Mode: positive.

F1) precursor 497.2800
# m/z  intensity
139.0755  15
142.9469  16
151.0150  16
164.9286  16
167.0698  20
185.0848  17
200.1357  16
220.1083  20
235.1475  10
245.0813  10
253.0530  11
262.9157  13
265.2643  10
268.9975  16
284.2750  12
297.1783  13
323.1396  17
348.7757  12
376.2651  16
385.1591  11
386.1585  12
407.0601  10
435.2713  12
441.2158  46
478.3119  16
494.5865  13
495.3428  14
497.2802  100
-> Best ion formula, uncertain: C28H43NaO4P+. This ion alone may not settle the call. Eluted at 503 s.

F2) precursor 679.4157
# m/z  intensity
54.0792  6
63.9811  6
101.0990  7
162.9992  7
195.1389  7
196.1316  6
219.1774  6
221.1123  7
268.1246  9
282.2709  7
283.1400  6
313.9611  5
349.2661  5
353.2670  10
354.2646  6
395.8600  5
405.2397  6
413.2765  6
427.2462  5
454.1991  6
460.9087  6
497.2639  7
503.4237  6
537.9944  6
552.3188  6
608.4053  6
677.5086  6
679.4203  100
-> Best ion formula, uncertain: C39H60NaO8+. This ion alone may not settle the call. Eluted at 511 s.

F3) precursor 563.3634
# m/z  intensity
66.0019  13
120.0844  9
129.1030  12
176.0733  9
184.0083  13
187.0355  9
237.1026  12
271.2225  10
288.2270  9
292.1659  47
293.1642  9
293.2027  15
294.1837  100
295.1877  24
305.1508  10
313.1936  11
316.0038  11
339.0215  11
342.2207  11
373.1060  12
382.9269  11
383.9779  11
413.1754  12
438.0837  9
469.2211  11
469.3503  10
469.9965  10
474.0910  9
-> Low-mass fragments fit 129.1030 C6H13N2O+. Formula: undetermined. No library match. Eluted at 377 s.

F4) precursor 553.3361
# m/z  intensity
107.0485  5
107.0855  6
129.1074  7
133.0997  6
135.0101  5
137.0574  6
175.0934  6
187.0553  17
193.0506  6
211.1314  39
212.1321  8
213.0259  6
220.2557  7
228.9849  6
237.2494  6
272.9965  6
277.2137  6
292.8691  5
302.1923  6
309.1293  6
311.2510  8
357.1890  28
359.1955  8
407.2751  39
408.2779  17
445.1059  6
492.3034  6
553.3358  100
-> Composition C28H50NaO9+; not identified further. This scan alone may not settle the call. Eluted at 471 s.

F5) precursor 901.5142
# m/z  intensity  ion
111.0820  8
135.0054  7
135.1209  7
142.9515  7
176.0653  6
206.0250  9
233.1731  7  C12H25O4+
242.2855  6
274.9742  9
290.0454  8
325.2728  100  C20H37O3+
325.3267  10
326.0595  9
326.2739  13
328.2049  7
337.2410  6
461.2839  6
551.1592  8  C21H37KO12P+
564.5121  7
599.4840  7
599.5327  8
631.7588  7
683.5182  6
719.0553  8
753.0469  7
778.5219  6
799.0563  7
862.3859  7
-> Best ion formula, uncertain: C45H83KO13P+. This ion alone may not settle the call. (p = 0.52). Eluted at 480 s.

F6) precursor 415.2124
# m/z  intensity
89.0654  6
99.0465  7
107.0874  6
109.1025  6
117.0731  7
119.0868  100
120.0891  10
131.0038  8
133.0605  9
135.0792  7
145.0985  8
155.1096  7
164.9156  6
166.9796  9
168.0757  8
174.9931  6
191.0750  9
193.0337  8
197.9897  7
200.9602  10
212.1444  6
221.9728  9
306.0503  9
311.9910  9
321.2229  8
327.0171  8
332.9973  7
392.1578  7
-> Ion C24H31O6+, likely [M+H]+ of C24H30O6; structure open. Eluted at 367 s.

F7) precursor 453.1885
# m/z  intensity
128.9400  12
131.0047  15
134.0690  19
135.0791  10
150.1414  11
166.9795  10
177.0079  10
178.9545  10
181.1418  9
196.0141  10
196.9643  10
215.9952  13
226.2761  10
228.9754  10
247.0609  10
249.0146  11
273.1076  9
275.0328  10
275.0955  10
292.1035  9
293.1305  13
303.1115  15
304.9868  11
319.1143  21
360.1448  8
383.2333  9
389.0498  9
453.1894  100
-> Best ion formula, uncertain: C24H30NaO7+. This ion alone may not settle the call. Eluted at 351 s.

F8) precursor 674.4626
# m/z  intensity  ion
107.0464  10
108.0525  9
117.1013  9
135.0055  9
163.1134  10
199.1021  10
209.1270  9
267.1227  84  C14H19O5+
268.1317  9  C17H18NO2+
285.1270  11  C21H17O+
323.1853  100  C18H27O5+
323.9870  9
324.1883  18
353.1740  9  C22H25O4+
415.1780  10
416.2331  9
433.1895  29
434.1865  16
446.0333  10
471.2376  33
489.2437  14  C27H37O8+
490.2444  10  C26H36NO8+
527.3023  11
545.3122  12  C31H45O8+
546.2965  9
583.3591  11
616.2955  9
625.0914  9
-> Best ion formula, uncertain: C39H64NO8+. This ion alone may not settle the call. (p = 0.71). Eluted at 513 s.

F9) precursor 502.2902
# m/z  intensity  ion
52.9868  11
81.0718  11
85.0831  14
109.0985  10
121.0338  13
136.0600  10  C4H10NO4+
140.0689  14
165.0179  10  C8H5O4+
176.0600  10
176.9924  13  C3H7NaO5P+
195.0048  37
211.1469  11  C16H19+
242.0161  11
245.0127  12
300.2841  9
303.0048  11
322.2859  13
327.0858  12
339.2865  35
340.2946  15
354.2094  10
380.3015  12
441.2393  25  C21H39NaO6P+
442.2329  18  C20H38NNaO6P+
459.2484  100  C21H41NaO7P+
459.3199  10
460.2531  28
502.2970  18
-> Ion C23H46NNaO7P+, likely [M+Na]+ of C23H46NO7P; structure open. Class: Glycerophospholipids. (p = 0.98). Eluted at 412 s.

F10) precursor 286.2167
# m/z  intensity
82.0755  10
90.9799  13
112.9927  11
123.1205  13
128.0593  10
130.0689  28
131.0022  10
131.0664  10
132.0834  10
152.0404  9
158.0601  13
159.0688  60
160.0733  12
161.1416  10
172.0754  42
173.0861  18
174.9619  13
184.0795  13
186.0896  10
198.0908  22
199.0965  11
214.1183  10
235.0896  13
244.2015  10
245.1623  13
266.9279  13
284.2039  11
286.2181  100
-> Ion C19H28NO+, likely [M+H]+ of C19H27NO; structure open. Some main peaks are unassigned, so the spectrum may be mixed. Eluted at 398 s.

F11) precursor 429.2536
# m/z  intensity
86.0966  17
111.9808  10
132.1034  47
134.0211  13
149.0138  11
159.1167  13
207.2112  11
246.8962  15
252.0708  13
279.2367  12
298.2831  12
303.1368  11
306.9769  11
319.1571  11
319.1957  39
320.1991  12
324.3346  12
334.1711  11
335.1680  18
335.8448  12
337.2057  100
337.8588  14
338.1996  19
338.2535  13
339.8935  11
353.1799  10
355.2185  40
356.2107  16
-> Best ion formula, uncertain: C28H33N2O2+. Eluted at 432 s.

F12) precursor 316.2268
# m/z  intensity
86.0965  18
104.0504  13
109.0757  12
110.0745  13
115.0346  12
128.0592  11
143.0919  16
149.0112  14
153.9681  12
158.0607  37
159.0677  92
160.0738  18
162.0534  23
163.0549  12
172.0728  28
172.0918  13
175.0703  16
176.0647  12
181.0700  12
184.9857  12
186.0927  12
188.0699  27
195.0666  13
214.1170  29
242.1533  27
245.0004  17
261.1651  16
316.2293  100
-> Low-mass fragments fit 109.0757 C6H9N2+, 104.0504 C7H6N+, 86.0965 C5H12N+. Formula: undetermined. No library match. Eluted at 423 s.

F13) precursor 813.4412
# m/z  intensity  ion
183.1492  7  C10H19N2O+
186.0865  7  C7H12N3O3+
211.1445  13  C11H19N2O2+
215.1395  5  C10H19N2O3+
217.1182  31
244.1290  24
285.1561  18
286.1438  6
294.1829  9
295.1873  5
312.1918  60
313.1959  12
318.1660  38
440.2498  10
496.2765  16
497.2805  6
498.2602  6
510.2910  14
517.2982  9
528.3035  100
529.3072  42
530.3057  7
596.3381  12
597.3270  40
598.3264  10
599.3265  6
627.3757  5
813.4346  25  C36H61N8O13+ (precursor)
-> Ion C36H61N8O13+, likely [M+H]+ of C36H60N8O13; structure open. (p = 0.79). Eluted at 195 s.

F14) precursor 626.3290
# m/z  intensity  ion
63.9111  11
100.1139  10
101.0729  10
115.9596  13
120.0821  10
136.0676  10
158.8380  11
160.0531  10
167.1057  11  C10H15O2+
183.1507  57
206.0562  24  C9H8N3O3+
211.1456  61  C16H19+
217.1317  10  C13H17N2O+
229.1493  19
273.1348  100  C14H17N4O2+
274.1341  24
278.1741  11  C16H24NO3+
301.1299  67
302.1322  18
326.2049  18
327.0246  11
359.4440  12
398.1768  20  C15H24N7O6+
405.1313  10  C24H21O6+
464.2859  10
488.4864  13
501.2399  12
511.2769  15
-> Ion C31H44N7O7+, likely [M+H]+ of C31H43N7O7; structure open. This scan alone may not settle the call. (p = 0.78). Eluted at 294 s.

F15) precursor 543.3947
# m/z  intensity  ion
270.1859  31  C18H24NO+
271.1876  6
272.2007  100  C18H26NO+
273.2047  29
274.2041  5
-> Best ion formula, uncertain: C36H51N2O2+. (p = 0.77). Eluted at 377 s.

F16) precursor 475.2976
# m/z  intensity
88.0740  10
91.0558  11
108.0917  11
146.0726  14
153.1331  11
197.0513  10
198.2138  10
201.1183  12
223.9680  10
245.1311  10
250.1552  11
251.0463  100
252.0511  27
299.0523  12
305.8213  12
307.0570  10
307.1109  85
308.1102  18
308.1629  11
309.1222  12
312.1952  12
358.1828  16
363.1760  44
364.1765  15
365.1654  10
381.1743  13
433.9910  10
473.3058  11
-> Best ion formula, uncertain: C28H44O4P+. Eluted at 501 s.

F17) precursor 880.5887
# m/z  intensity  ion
139.1436  11
146.1063  13
188.0892  14
220.8582  10
286.0645  12
306.1693  11  C17H24NO4+
313.2862  11  C23H37+
339.2852  11
353.2706  25
403.2949  10
479.7610  15
480.3172  12  C23H46NO9+
497.2608  12
519.2682  11  C25H44O9P+
549.9332  11
553.9403  12
555.1528  10
569.2270  12
576.3063  12
577.5170  100  C37H69O4+
578.5230  91  C33H73NO4P+
579.5211  14
583.4774  11
719.5307  12
748.5432  13  C40H79NO9P+
797.5857  11  C42H86O11P+
833.4449  11
876.6077  10
-> Best ion formula, uncertain: C45H87NO13P+. Class: Glycerophospholipids. (p = 0.80). Eluted at 506 s.

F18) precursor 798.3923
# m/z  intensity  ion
116.0712  10  C5H10NO2+
120.0811  9  C8H10N+
211.1446  6  C11H19N2O2+
212.1314  15
230.1142  11
233.1257  27
258.1700  6
261.1245  67
279.1347  9
283.1451  6
303.1697  21  C17H23N2O3+
359.1999  15
360.1955  8
374.2137  7
376.1862  100  C19H26N3O5+
377.1898  21
382.2075  7
387.1953  8
401.2354  10
405.2024  6
447.2228  6
484.2464  8
563.2822  14
636.3380  7  C34H46N5O7+
647.3055  8
678.3580  8
714.3599  10  C37H52N3O11+
762.3694  8  C40H52N5O10+
-> Ion C40H56N5O12+, likely [M+H]+ of C40H55N5O12; structure open. (p = 0.81). Eluted at 267 s.
Possible structures for C40H55N5O12 [M+H]+ (probability): CC(C)CC(NC(=O)C(Cc1ccccc1)NCC(=O)C(O)C(O)C(O)CO)C(=O)N1CCCC1C(=O)NC(Cc1ccc(O)cc1)C(=O)N1CCCC1C(=O)O (in silico) (0.11); none of these (0.89)

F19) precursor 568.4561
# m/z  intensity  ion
79.0602  16
102.0939  15
103.0979  12
121.1017  11  C9H13+
123.1197  22
125.0848  11
150.1418  13
162.0539  12  C9H8NO2+
176.0390  10
215.1289  10
233.1794  12
235.1140  10
241.1464  17
253.1891  11
276.1701  12
283.2603  13  C18H35O2+
292.3489  12
300.3119  15
310.1859  11
311.2913  51  C20H39O2+
312.2961  10
328.3187  20  C20H42NO2+
368.3538  100  C23H46NO2+
369.3572  50
371.1674  10
394.3662  21  C25H48NO2+
452.4505  11
568.4630  37
-> Best ion formula, uncertain: C33H62NO6+. (p = 0.58). Eluted at 510 s.

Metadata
Organism: Pseudomonas aeruginosa
Acquired on: maXis
Preparation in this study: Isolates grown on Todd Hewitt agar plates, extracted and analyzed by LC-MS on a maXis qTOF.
Medium: Todd Hewitt agar
Material: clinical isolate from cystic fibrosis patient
Dataset: CF Strains Todd Hewitt Agar
